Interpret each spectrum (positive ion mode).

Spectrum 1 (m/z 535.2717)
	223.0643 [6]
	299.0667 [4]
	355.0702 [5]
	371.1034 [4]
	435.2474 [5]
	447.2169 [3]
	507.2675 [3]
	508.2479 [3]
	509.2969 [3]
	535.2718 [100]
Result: Likely siloxane background ion. This scan alone may not settle the call. Eluted at 8.7 min.

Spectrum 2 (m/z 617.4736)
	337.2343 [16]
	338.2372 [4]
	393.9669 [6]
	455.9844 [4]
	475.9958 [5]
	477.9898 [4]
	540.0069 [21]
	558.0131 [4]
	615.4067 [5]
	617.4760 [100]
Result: Tentative composition C36H66NaO6+. This scan alone may not settle the call. Eluted at 9.0 min.

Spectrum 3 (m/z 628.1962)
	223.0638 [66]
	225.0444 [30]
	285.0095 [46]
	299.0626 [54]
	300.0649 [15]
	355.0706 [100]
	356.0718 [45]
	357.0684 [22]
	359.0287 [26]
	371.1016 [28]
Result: Likely siloxane background ion. Eluted at 9.2 min.

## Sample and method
Sample origin: Mus musculus
Mass spectrometer: maXis
Study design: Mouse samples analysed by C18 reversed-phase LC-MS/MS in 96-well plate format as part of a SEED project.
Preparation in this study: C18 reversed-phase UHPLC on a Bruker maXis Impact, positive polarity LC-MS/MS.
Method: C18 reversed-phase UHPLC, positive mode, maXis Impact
Data set: SEED - select analysis files
MassIVE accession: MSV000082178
